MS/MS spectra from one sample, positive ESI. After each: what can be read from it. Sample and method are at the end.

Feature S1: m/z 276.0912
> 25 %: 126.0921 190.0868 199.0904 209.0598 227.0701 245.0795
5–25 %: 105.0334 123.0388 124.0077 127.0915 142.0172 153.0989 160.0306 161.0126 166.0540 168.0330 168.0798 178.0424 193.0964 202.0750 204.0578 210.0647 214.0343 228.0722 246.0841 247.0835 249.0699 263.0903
Small ions: 126.0921 C7H12NO+. Observed at 55 s.

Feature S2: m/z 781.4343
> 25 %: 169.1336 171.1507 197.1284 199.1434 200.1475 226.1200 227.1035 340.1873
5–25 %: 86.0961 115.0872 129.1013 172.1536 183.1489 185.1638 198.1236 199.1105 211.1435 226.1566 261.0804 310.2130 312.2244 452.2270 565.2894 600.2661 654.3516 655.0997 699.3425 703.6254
Small ions: 169.1336 C9H17N2O+, 115.0872 C5H11N2O+, 86.0961 C5H12N+. Observed at 220 s.

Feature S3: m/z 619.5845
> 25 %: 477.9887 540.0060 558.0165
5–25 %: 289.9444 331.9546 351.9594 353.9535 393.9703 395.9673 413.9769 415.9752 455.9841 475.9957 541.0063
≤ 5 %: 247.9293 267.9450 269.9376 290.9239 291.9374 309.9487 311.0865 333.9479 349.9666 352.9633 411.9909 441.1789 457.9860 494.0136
Reads as inorganic or metal-containing ion. Observed at 230 s.

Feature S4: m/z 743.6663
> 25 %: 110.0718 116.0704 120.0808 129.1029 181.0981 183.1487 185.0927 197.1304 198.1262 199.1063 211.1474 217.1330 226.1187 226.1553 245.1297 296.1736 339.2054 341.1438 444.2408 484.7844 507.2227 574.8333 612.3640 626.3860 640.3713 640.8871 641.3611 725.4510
Small ions: 129.1029 C6H13N2O+, 120.0808 C8H10N+, 116.0704 C5H10NO2+. Often a marker: 120.0808 (phenylalanine immonium); isomers are possible. Observed at 279 s.

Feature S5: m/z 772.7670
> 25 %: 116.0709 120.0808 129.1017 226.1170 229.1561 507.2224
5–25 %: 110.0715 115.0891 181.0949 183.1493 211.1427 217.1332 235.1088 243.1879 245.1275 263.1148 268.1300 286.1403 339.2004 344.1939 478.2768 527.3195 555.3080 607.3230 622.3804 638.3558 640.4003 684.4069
Small ions: 120.0808 C8H10N+, 116.0709 C5H10NO2+. Often a marker: 120.0808 (phenylalanine immonium); isomers are possible. Observed at 281 s.

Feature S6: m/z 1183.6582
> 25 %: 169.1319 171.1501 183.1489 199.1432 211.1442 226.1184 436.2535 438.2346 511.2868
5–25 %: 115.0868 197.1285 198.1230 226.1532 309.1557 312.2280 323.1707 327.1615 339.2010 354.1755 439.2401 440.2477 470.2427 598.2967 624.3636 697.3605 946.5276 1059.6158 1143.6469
Small ions: 171.1501 C9H19N2O+, 115.0868 C5H11N2O+. Observed at 296 s.

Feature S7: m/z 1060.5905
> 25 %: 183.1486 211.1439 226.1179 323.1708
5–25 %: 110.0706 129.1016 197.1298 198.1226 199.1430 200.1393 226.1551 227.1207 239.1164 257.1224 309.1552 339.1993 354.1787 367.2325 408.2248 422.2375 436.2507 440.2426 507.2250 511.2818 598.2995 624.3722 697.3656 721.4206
Best ion formula, uncertain: C54H79N10O12+. The selected precursor is its M+1 isotope peak. Observed at 297 s.

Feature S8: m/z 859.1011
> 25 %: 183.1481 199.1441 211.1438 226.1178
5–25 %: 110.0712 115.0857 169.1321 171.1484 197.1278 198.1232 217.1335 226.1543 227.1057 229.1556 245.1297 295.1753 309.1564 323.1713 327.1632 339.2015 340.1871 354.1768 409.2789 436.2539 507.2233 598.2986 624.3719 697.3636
Small ions: 110.0712 C5H8N3+. Observed at 297 s.

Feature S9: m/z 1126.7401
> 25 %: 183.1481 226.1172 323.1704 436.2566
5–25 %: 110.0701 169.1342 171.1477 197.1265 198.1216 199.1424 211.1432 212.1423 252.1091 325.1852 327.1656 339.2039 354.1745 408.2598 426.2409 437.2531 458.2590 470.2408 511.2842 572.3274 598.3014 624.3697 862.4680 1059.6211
Small ions: 169.1342 C9H17N2O+. Observed at 299 s.

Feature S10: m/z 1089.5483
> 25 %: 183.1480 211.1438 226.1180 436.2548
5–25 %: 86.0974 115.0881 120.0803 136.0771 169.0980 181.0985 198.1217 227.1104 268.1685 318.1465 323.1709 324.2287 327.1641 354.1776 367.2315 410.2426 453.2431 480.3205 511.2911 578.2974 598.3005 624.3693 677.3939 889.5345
Small ions: 120.0803 C8H10N+. Observed at 302 s.

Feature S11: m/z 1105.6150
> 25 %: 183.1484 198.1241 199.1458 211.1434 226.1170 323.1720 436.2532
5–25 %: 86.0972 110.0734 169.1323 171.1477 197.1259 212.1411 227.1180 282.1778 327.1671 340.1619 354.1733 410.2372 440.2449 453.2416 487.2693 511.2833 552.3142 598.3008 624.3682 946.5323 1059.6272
Small ions: 86.0972 C5H12N+. Observed at 302 s.

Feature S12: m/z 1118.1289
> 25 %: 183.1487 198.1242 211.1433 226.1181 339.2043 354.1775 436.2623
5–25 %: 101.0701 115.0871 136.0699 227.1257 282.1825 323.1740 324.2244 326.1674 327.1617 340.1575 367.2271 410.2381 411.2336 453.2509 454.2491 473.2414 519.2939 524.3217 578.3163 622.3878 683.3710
Small ions: 115.0871 C5H11N2O+, 101.0701 C4H9N2O+. Observed at 315 s.

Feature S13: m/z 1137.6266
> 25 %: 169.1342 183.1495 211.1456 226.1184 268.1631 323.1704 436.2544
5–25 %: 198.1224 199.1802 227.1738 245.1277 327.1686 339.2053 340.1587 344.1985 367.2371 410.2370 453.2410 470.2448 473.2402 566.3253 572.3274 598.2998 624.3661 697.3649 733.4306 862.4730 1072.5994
Small ions: 169.1342 C9H17N2O+. Observed at 316 s.

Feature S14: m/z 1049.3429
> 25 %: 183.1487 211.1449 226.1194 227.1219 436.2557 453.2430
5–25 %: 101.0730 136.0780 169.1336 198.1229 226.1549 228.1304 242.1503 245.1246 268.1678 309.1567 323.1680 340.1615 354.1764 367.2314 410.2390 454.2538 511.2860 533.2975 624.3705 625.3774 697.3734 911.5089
Small ions: 169.1336 C9H17N2O+. Observed at 318 s.

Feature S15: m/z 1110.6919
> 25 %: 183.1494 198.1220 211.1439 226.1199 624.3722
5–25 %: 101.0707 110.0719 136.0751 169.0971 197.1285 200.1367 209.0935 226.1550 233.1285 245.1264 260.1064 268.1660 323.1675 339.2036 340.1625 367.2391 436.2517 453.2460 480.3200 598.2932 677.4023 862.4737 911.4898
Small ions: 101.0707 C4H9N2O+. Observed at 318 s.

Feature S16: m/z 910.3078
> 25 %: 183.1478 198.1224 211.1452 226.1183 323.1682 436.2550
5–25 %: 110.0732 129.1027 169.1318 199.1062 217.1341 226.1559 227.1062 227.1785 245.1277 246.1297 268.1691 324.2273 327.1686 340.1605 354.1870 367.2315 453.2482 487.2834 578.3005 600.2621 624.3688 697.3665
Small ions: 129.1027 C6H13N2O+. Observed at 318 s.

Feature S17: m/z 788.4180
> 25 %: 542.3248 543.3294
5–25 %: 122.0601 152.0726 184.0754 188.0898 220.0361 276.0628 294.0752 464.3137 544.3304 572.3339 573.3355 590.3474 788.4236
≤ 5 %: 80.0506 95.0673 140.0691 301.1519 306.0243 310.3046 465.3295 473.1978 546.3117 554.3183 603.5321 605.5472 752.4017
Mass differences fit C12H20O10 to 464.3137. Small ions: 122.0601 C7H8NO+. Observed at 385 s.

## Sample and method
Source: Homo sapiens
Mass spectrometer: maXis
Sample metadata: extract: methanol-water (4:1); method: positive ESI, C18 RP-UPLC, maXis Impact, 5 uL injection; clinical group: healthy; material: breast milk
